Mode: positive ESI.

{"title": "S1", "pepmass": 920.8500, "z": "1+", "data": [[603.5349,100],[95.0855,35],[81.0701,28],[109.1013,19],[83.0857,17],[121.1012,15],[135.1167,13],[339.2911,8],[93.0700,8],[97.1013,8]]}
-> Small ions: 135.1167 C10H15+, 121.1012 C9H13+, 109.1013 C8H13+, 97.1013 C7H13+, 95.0855 C7H11+, 93.0700 C7H9+, 83.0857 C6H11+, 81.0701 C6H9+. No confident formula. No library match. tR 20.5 min.

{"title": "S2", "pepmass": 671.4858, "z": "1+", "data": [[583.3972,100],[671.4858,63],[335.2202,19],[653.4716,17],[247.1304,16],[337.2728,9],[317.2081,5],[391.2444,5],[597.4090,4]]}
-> Tentative composition C39H68NaO7+. tR 20.6 min.
Assigned peaks: 247.1304 C13H20NaO3+; 317.2081 C18H30NaO3+; 335.2202 C18H32NaO4+; 391.2444 C21H36NaO5+; 583.3972 C34H56NaO6+ (C5H12O lost); 671.4858 C39H68NaO7+ precursor

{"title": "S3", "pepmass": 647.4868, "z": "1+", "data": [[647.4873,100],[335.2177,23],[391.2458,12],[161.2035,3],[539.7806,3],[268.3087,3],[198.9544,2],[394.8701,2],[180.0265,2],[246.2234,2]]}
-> Tentative composition C39H67O7+. Another ion of the same compound would help confirm this. tR 20.6 min.

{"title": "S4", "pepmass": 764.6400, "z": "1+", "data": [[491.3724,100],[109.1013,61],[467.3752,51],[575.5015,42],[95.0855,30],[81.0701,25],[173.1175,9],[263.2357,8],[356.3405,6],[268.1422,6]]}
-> Tentative composition C46H86NO7+. tR 20.6 min.
Assigned peaks: 81.0701 C6H9+; 95.0855 C7H11+; 109.1013 C8H13+; 173.1175 C9H17O3+; 467.3752 C28H51O5+; 491.3724 C30H51O5+

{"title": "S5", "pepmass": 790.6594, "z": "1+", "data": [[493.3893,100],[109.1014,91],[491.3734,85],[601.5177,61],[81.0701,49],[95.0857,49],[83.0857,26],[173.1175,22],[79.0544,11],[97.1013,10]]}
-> C48H88NO7+; most likely C48H84O7 as [M+NH4]+. No structure assigned. Likely class: Glycerolipids. Estimated probability 0.92. tR 20.7 min.
Assigned peaks: 79.0544 C6H7+; 81.0701 C6H9+; 83.0857 C6H11+; 95.0857 C7H11+; 97.1013 C7H13+; 109.1014 C8H13+; 173.1175 C9H17O3+; 491.3734 C30H51O5+; 493.3893 C30H53O5+; 601.5177 C39H69O4+

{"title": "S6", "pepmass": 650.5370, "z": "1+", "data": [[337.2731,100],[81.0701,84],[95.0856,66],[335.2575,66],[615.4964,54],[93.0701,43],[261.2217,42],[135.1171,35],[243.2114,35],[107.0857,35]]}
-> Tentative composition C39H72NO6+. tR 20.7 min.
Assigned peaks: 81.0701 C6H9+; 93.0701 C7H9+; 95.0856 C7H11+; 107.0857 C8H11+; 135.1171 C10H15+; 243.2114 C18H27+; 261.2217 C18H29O+; 335.2575 C21H35O3+; 337.2731 C21H37O3+

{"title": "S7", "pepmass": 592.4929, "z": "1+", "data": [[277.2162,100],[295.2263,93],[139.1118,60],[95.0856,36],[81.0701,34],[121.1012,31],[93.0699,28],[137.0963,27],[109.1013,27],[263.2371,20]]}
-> C36H66NO5+; most likely C36H62O5 as [M+NH4]+. No structure assigned. Estimated probability 0.82. tR 20.7 min.
Assigned peaks: 81.0701 C6H9+; 93.0699 C7H9+; 95.0856 C7H11+; 109.1013 C8H13+; 121.1012 C9H13+; 137.0963 C9H13O+; 139.1118 C9H15O+; 263.2371 C18H31O+; 277.2162 C18H29O2+; 295.2263 C18H31O3+

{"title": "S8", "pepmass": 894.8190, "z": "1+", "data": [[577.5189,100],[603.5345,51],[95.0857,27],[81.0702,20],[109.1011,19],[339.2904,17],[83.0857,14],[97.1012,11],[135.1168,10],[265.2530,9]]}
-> Small ions: 135.1168 C10H15+, 109.1011 C8H13+, 97.1012 C7H13+, 95.0857 C7H11+, 83.0857 C6H11+, 81.0702 C6H9+. No confident formula. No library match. tR 20.8 min.

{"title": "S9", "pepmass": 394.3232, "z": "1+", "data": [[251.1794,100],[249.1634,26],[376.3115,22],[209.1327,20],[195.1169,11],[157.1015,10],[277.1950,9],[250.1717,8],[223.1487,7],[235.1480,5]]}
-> Mass differences fit H2O to 376.3115. Small ions: 157.1015 C12H13+. No confident formula. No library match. tR 20.8 min.

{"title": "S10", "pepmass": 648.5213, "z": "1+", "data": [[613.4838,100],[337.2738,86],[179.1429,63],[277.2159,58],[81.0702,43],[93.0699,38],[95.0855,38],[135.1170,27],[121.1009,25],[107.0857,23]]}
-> Tentative composition C39H70NO6+. tR 20.8 min.
Assigned peaks: 81.0702 C6H9+; 93.0699 C7H9+; 95.0855 C7H11+; 107.0857 C8H11+; 121.1009 C9H13+; 135.1170 C10H15+; 179.1429 C12H19O+; 277.2159 C18H29O2+; 337.2738 C21H37O3+; 613.4838 C39H65O5+ (H2O + NH3 lost)

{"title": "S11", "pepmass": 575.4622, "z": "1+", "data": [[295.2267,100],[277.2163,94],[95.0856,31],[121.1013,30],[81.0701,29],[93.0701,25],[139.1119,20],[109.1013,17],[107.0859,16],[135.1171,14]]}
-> Tentative formulas, best first: C33H68O3PS+ (100% of fragment height); C31H63N2O7+ (96% of fragment height). If right, neutral C33H67O3PS, [M+H]+. Assuming C33H68O3PS+: fragment formulas: 135.1171 C10H15+, 121.1013 C9H13+, 109.1013 C8H13+, 107.0859 C8H11+, 95.0856 C7H11+, 93.0701 C7H9+, 81.0701 C6H9+. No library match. tR 20.8 min.

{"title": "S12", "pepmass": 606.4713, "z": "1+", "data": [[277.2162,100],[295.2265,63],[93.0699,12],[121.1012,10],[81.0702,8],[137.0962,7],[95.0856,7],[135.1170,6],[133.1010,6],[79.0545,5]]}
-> Tentatively the lipid FA 18:3;O (C18H30O3, [2M+NH4]+). Another ion of the same compound would help confirm this. Estimated probability 0.60. tR 20.8 min.
Assigned peaks: 79.0545 C6H7+; 81.0702 C6H9+; 93.0699 C7H9+; 95.0856 C7H11+; 121.1012 C9H13+; 133.1010 C10H13+; 135.1170 C10H15+; 137.0962 C9H13O+; 277.2162 C18H29O2+; 295.2265 C18H31O3+

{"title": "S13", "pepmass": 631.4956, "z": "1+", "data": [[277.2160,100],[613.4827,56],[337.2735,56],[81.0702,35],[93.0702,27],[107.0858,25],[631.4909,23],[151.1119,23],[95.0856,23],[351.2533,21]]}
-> Tentative composition C39H67O6+. tR 20.8 min.
Assigned peaks: 81.0702 C6H9+; 93.0702 C7H9+; 95.0856 C7H11+; 107.0858 C8H11+; 151.1119 C10H15O+; 277.2160 C18H29O2+; 337.2735 C21H37O3+; 351.2533 C21H35O4+; 613.4827 C39H65O5+ (H2O lost); 631.4909 C39H67O6+ precursor

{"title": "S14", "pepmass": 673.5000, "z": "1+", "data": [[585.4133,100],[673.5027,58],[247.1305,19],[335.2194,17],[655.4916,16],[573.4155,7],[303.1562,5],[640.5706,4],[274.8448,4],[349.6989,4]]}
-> Tentative composition C39H70NaO7+. tR 20.9 min.
Assigned peaks: 247.1305 C13H20NaO3+; 303.1562 C16H24NaO4+; 335.2194 C18H32NaO4+; 585.4133 C34H58NaO6+ (C5H12O lost); 655.4916 C39H68NaO6+ (H2O lost); 673.5027 C39H70NaO7+ precursor

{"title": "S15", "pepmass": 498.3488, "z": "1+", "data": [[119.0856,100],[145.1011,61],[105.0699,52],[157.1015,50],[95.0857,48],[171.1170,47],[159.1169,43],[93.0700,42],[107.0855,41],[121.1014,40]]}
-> Small ions: 171.1170 C13H15+, 159.1169 C12H15+, 157.1015 C12H13+, 145.1011 C11H13+, 121.1014 C9H13+, 119.0856 C9H11+, 107.0855 C8H11+, 105.0699 C8H9+, 95.0857 C7H11+, 93.0700 C7H9+. Tentative formulas, best first: C33H44N3O+ (100% of fragment height). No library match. tR 20.9 min.

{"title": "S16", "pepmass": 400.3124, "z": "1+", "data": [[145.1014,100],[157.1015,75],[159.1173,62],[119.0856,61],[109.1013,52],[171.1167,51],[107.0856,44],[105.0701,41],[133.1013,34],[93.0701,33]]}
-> Small ions: 171.1167 C13H15+, 159.1173 C12H15+, 157.1015 C12H13+, 145.1014 C11H13+, 133.1013 C10H13+, 119.0856 C9H11+, 109.1013 C8H13+, 107.0856 C8H11+, 105.0701 C8H9+, 93.0701 C7H9+. No confident formula. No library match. tR 21.0 min.

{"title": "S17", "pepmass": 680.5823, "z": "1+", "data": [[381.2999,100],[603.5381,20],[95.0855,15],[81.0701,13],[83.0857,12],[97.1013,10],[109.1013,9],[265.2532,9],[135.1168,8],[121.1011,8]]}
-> C41H78NO6+; most likely C41H74O6 as [M+NH4]+. No structure assigned. Likely class: Glycerolipids. Estimated probability 1.00. tR 21.0 min.
Assigned peaks: 81.0701 C6H9+; 83.0857 C6H11+; 95.0855 C7H11+; 97.1013 C7H13+; 109.1013 C8H13+; 121.1011 C9H13+; 135.1168 C10H15+; 265.2532 C18H33O+; 381.2999 C23H41O4+

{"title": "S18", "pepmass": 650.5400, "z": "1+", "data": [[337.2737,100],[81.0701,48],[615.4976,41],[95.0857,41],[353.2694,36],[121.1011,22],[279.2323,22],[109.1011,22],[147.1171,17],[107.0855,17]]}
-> Small ions: 147.1171 C11H15+, 121.1011 C9H13+, 109.1011 C8H13+, 107.0855 C8H11+, 95.0857 C7H11+, 81.0701 C6H9+. No confident formula. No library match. tR 21.0 min.

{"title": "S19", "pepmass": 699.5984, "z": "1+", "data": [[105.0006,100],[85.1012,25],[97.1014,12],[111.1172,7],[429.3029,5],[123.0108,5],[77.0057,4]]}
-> Tentative composition C42H83O5S+. Estimated probability 0.58. tR 21.1 min.
Chance of each structure for C42H82O5S [M+H]+: octadecyl 3-(3-octadecoxy-3-oxopropyl)sulfinylpropanoate, CCCCCCCCCCCCCCCCCCOC(=O)CCS(=O)CCC(=O)OCCCCCCCCCCCCCCCCCC 0.23; CC(C)CCCCCCCCCCCCCCCOC(=O)CC[S+]([O-])CCC(=O)OCCCCCCCCCCCCCCCC(C)C (in silico) 0.03; something else 0.74
Assigned peaks: 77.0057 C2H5OS+; 85.1012 C6H13+; 97.1014 C7H13+; 105.0006 C3H5O2S+; 111.1172 C8H15+; 123.0108 C3H7O3S+; 429.3029 C24H45O4S+

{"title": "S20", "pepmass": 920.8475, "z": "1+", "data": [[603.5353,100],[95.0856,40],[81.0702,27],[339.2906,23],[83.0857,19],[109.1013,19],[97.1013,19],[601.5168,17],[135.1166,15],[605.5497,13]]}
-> Small ions: 135.1166 C10H15+, 109.1013 C8H13+, 97.1013 C7H13+, 95.0856 C7H11+, 83.0857 C6H11+, 81.0702 C6H9+. No confident formula. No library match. tR 21.1 min.

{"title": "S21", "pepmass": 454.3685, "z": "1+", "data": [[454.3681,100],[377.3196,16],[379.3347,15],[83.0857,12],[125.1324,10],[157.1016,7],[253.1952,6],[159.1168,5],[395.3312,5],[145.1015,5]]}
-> C30H48NO2+; most likely C30H47NO2 as [M+H]+. No structure assigned. Estimated probability 0.72. tR 21.1 min.
Chance of each structure for C30H47NO2 [M+H]+: CC(C)C(C)C=CC(C)C1CCC2C3=CC=C4CC(OC(=O)CN)CCC4(C)C3CCC21C 0.35; something else 0.65
Assigned peaks: 83.0857 C6H11+; 125.1324 C9H17+; 145.1015 C11H13+; 157.1016 C12H13+; 159.1168 C12H15+; 253.1952 C19H25+; 377.3196 C28H41+ (C2H7NO2 lost); 395.3312 C28H43O+ (C2H5NO lost); 454.3681 C30H48NO2+ precursor

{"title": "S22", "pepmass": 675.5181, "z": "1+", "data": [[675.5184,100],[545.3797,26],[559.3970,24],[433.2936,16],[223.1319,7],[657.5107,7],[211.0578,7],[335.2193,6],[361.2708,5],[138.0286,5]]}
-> Tentative composition C39H72NaO7+. tR 21.1 min.
Assigned peaks: 211.0578 C8H12NaO5+; 335.2193 C18H32NaO4+; 361.2708 C21H38NaO3+; 433.2936 C24H42NaO5+; 545.3797 C31H54NaO6+; 559.3970 C32H56NaO6+; 675.5184 C39H72NaO7+ precursor

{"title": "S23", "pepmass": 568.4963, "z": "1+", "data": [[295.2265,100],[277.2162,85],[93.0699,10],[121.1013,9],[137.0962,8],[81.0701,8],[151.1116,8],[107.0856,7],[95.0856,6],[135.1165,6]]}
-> C34H66NO5+; most likely C34H62O5 as [M+NH4]+. No structure assigned. Estimated probability 0.81. tR 21.1 min.
Assigned peaks: 81.0701 C6H9+; 93.0699 C7H9+; 95.0856 C7H11+; 107.0856 C8H11+; 121.1013 C9H13+; 135.1165 C10H15+; 137.0962 C9H13O+; 151.1116 C10H15O+; 277.2162 C18H29O2+; 295.2265 C18H31O3+

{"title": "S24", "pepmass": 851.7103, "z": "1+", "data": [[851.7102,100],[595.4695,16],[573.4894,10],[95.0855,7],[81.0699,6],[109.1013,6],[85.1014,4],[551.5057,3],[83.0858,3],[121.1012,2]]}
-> C53H96NaO6+; most likely C53H96O6 as [M+Na]+. No structure assigned. Likely class: Glycerolipids. Estimated probability 0.82. tR 21.1 min.
Assigned peaks: 81.0699 C6H9+; 83.0858 C6H11+; 85.1014 C6H13+; 95.0855 C7H11+; 109.1013 C8H13+; 121.1012 C9H13+; 551.5057 C35H67O4+; 573.4894 C37H65O4+; 595.4695 C37H64NaO4+; 851.7102 C53H96NaO6+ precursor

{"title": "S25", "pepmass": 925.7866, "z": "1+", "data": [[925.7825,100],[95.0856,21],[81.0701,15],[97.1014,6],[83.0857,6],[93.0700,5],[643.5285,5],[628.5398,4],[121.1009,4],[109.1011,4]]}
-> Small ions: 121.1009 C9H13+, 109.1011 C8H13+, 97.1014 C7H13+, 95.0856 C7H11+, 93.0700 C7H9+, 83.0857 C6H11+, 81.0701 C6H9+. No confident formula. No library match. tR 21.2 min.

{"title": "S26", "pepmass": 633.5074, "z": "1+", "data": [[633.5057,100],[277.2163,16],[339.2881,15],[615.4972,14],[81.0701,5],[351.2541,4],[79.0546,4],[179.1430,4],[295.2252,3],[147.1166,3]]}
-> Tentative composition C39H69O6+. tR 21.2 min.
Assigned peaks: 79.0546 C6H7+; 81.0701 C6H9+; 147.1166 C11H15+; 179.1430 C12H19O+; 277.2163 C18H29O2+; 351.2541 C21H35O4+; 615.4972 C39H67O5+ (H2O lost); 633.5057 C39H69O6+ precursor

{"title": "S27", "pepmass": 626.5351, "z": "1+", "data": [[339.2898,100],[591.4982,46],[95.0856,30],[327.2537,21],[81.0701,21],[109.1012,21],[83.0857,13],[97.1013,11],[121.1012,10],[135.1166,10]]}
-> Tentative composition C37H72NO6+. tR 21.2 min.
Assigned peaks: 81.0701 C6H9+; 83.0857 C6H11+; 95.0856 C7H11+; 97.1013 C7H13+; 109.1012 C8H13+; 121.1012 C9H13+; 135.1166 C10H15+; 327.2537 C19H35O4+; 339.2898 C21H39O3+; 591.4982 C37H67O5+ (H2O + NH3 lost)

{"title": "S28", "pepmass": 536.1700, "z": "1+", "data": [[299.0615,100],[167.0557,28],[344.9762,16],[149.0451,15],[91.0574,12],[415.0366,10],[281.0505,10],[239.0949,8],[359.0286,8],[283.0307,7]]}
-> Likely siloxane background ion. Estimated probability 0.95. tR 21.3 min.

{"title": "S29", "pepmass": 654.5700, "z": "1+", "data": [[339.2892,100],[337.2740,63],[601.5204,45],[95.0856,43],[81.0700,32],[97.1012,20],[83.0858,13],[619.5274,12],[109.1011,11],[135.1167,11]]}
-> C39H76NO6+; most likely C39H72O6 as [M+NH4]+. No structure assigned. Estimated probability 0.94. tR 21.3 min.
Assigned peaks: 81.0700 C6H9+; 83.0858 C6H11+; 95.0856 C7H11+; 97.1012 C7H13+; 109.1011 C8H13+; 135.1167 C10H15+; 337.2740 C21H37O3+; 339.2892 C21H39O3+; 601.5204 C39H69O4+ (2 H2O + NH3 lost)

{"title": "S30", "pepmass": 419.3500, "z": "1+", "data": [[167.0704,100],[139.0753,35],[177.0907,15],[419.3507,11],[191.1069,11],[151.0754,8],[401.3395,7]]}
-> C27H47O3+; most likely C27H46O3 as [M+H]+. No structure assigned. Estimated probability 0.70. tR 21.3 min.
Chance of each structure for C27H46O3 [M+H]+: CCCCCCCCCCCCCCCCCCCC1=C(C)C(=O)C=C(OC)C1=O (in silico) 0.12; something else 0.88
Assigned peaks: 139.0753 C8H11O2+; 151.0754 C9H11O2+; 167.0704 C9H11O3+; 177.0907 C11H13O2+; 191.1069 C12H15O2+; 419.3507 C27H47O3+ precursor

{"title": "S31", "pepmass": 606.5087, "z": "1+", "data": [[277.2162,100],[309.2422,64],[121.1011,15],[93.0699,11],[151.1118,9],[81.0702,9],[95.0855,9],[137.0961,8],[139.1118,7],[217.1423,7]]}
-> C37H68NO5+; most likely C37H64O5 as [M+NH4]+. No structure assigned. Likely class: Glycerolipids. Estimated probability 0.80. tR 21.3 min.
Assigned peaks: 81.0702 C6H9+; 93.0699 C7H9+; 95.0855 C7H11+; 121.1011 C9H13+; 137.0961 C9H13O+; 139.1118 C9H15O+; 151.1118 C10H15O+; 277.2162 C18H29O2+; 309.2422 C19H33O3+

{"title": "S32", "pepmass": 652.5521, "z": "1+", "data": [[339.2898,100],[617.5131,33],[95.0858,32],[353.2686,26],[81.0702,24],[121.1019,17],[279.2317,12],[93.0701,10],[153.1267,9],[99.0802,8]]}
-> Tentative composition C39H74NO6+. tR 21.4 min.
Assigned peaks: 81.0702 C6H9+; 93.0701 C7H9+; 95.0858 C7H11+; 99.0802 C6H11O+; 121.1019 C9H13+; 153.1267 C10H17O+; 279.2317 C18H31O2+; 339.2898 C21H39O3+; 353.2686 C21H37O4+; 617.5131 C39H69O5+ (H2O + NH3 lost)

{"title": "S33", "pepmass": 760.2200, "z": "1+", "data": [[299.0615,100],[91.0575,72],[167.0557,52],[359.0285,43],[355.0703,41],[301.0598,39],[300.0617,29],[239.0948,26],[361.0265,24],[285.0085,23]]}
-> Likely siloxane background ion. Estimated probability 0.95. tR 21.5 min.

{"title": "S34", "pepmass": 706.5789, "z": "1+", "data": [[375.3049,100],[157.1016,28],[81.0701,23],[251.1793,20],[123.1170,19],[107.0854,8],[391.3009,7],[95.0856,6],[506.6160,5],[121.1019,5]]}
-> Small ions: 157.1016 C12H13+, 123.1170 C9H15+, 107.0854 C8H11+, 95.0856 C7H11+, 81.0701 C6H9+. Tentative formulas, best first: C46H76NO4+ (95% of fragment height). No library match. tR 21.5 min.

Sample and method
Organism or sample type: Fusarium culmorum
MS platform: Q-Exactive
Preparation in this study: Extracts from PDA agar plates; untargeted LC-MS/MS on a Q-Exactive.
Medium: PDA agar
Treatment: monoculture
Project: Fusarium - Serratia Interaction
